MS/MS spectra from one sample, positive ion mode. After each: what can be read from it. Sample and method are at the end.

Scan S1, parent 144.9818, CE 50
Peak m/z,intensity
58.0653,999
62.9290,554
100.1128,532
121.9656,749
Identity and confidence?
Reads as inorganic or metal-containing ion. A better scan would help confirm this. The spectrum may be mixed. Elutes at 7.8 min.

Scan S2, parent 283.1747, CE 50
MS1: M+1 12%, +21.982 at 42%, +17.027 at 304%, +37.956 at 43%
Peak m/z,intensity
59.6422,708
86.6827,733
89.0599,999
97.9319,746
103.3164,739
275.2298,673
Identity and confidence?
Tentative composition C12H27O7+. Much of the strong signal is not assigned to this ion. Elutes at 8.3 min.

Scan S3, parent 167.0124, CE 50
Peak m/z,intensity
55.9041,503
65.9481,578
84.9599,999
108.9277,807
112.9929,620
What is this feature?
Reads as inorganic or metal-containing ion. The spectrum may be mixed. Elutes at 8.4 min.

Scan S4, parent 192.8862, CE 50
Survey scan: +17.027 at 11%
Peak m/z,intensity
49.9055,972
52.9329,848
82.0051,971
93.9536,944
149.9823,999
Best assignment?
Reads as inorganic or metal-containing ion. Elutes at 8.4 min.

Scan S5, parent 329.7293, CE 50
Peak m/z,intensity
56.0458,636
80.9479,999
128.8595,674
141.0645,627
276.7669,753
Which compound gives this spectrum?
Reads as inorganic or metal-containing ion. Elutes at 8.4 min.

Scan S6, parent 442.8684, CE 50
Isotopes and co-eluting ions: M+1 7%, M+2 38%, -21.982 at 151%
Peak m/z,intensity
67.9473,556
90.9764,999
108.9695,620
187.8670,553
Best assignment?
Reads as inorganic or metal-containing ion. Elutes at 8.5 min.

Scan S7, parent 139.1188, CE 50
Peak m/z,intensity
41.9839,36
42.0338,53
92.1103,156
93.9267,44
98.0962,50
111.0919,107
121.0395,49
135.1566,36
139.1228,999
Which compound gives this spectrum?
Unassigned. The spectrum may be mixed. Elutes at 8.6 min.

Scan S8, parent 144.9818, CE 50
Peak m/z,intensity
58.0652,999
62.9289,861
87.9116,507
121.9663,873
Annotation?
Reads as inorganic or metal-containing ion. The spectrum may be mixed. Elutes at 8.7 min.

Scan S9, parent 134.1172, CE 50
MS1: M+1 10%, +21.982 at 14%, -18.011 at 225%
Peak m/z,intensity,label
68.5808,314,
72.0809,999,C4H10N+
86.4411,293,
Identity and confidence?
Ion formula C6H16NO2+; adduct and structure open. This ion alone may not settle the call. Elutes at 9.0 min.

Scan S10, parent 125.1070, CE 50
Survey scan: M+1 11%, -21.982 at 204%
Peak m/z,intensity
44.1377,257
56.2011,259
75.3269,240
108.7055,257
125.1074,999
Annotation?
Tentative composition C7H13N2+. Possibly formed in the source. Elutes at 9.1 min.

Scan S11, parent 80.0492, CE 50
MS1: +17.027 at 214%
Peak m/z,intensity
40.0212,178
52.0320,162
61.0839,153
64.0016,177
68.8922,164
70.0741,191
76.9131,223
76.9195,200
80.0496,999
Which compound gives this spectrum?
Ion formula C5H6N+; adduct and structure open. Possibly formed in the source. Much of the strong signal is not assigned to this ion. Elutes at 9.9 min.

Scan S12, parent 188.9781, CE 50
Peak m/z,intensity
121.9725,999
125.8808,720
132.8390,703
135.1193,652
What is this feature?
Reads as inorganic or metal-containing ion. The spectrum may be mixed. Elutes at 10.3 min.

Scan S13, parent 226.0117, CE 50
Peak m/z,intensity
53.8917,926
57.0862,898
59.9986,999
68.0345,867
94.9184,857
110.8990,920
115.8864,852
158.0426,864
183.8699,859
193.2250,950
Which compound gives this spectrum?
Reads as inorganic or metal-containing ion. Elutes at 10.3 min.

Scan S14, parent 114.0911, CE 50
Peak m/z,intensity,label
44.0494,912,C2H6N+
48.9609,169,
58.0651,346,C3H8N+
72.0807,747,C4H10N+
86.0599,260,C4H8NO+
114.0910,999,C6H12NO+ precursor
What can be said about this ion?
Ion C6H12NO+, likely [M+H]+ of C6H11NO; structure open. The spectrum may be mixed. Elutes at 10.3 min.

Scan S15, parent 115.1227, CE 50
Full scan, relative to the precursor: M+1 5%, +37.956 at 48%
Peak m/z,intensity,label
55.0541,253,C4H7+
70.0650,53,C4H8N+
72.0807,999,C4H10N+
115.1226,80,C6H15N2+ precursor
Identity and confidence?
Ion C6H15N2+, likely [M+H]+ of C6H14N2; structure open. Elutes at 10.9 min.
Ranked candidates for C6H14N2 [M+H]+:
- 2,4,5-trimethylimidazolidine, CC1NC(C)C(C)N1, p=0.05
- 2-methyl-1,3-diazepane, CC1NCCCCN1, p=0.04
- N'-ethenylbutane-1,4-diamine, C=CNCCCCN, p=0.04
- 2-(aziridin-1-yl)-2-methylpropan-1-amine, CC(C)(CN)N1CC1, p=0.03
- none of these, p=0.84

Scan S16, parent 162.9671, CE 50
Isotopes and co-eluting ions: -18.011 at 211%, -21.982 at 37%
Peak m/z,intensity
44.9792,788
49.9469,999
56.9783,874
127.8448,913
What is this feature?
Reads as inorganic or metal-containing ion. Elutes at 11.0 min.

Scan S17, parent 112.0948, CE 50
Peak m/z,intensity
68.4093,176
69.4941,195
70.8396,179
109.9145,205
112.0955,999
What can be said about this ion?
Tentative composition C6H11N2+. The selected precursor is its M+1 isotope peak. Elutes at 11.5 min.

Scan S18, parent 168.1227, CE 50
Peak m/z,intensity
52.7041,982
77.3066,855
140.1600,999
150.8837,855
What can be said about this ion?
Ion formula C6H18NO4+; adduct and structure open. This ion alone may not settle the call. Much of the strong signal is not assigned to this ion. The spectrum may be mixed. Elutes at 12.4 min.

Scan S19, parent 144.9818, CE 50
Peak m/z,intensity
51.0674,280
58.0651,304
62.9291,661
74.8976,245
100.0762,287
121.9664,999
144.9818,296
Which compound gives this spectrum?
Reads as inorganic or metal-containing ion. A better scan would help confirm this. The spectrum may be mixed. Elutes at 12.5 min.

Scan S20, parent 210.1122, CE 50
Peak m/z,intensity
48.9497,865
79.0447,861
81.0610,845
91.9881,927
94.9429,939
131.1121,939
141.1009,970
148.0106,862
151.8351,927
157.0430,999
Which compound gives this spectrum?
Tentative composition C11H16NO3+. Much of the strong signal is not assigned to this ion. The spectrum may be mixed. Elutes at 12.8 min.

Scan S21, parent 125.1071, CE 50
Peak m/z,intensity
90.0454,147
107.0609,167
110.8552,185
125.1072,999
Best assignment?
Tentative composition C7H13N2+. This ion alone may not settle the call. The spectrum may be mixed. Elutes at 13.5 min.

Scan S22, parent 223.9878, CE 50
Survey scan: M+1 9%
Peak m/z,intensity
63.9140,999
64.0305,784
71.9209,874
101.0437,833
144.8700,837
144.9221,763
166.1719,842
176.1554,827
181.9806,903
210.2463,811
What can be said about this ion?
Reads as inorganic or metal-containing ion. Elutes at 14.2 min.

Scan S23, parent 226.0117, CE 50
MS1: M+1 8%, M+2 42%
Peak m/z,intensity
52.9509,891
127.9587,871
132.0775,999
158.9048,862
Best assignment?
Reads as inorganic or metal-containing ion. Elutes at 14.4 min.

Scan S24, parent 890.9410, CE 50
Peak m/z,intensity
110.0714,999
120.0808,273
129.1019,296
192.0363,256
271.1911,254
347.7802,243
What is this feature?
Unassigned. The spectrum may be mixed. Elutes at 14.8 min.

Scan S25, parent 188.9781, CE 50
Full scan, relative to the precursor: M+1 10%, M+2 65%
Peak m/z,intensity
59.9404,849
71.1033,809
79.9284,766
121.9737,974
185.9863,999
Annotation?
Reads as inorganic or metal-containing ion. Elutes at 15.0 min.

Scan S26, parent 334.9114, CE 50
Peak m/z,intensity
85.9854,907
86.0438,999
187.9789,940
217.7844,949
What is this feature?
Reads as inorganic or metal-containing ion. Elutes at 15.2 min.

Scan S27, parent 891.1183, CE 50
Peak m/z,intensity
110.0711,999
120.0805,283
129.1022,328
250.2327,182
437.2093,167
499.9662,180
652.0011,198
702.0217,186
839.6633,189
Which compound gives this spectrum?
Unassigned. The spectrum may be mixed. Elutes at 15.5 min.

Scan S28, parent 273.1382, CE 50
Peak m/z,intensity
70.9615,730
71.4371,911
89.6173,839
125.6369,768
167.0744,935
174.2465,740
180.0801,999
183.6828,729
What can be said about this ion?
Ion formula C19H17N2+; adduct and structure open. A better scan would help confirm this. Much of the strong signal is not assigned to this ion. The spectrum may be mixed. Elutes at 15.6 min.

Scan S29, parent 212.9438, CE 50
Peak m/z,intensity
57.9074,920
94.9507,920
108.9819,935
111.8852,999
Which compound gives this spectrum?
Reads as inorganic or metal-containing ion. Elutes at 15.8 min.

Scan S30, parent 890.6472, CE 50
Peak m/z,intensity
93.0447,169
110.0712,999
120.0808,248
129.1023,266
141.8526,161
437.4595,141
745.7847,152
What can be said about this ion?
Unknown. The spectrum may be mixed. Elutes at 15.9 min.

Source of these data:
Instrument: Thermo Orbitrap Exploris 240
Run details: run type: blank
Project: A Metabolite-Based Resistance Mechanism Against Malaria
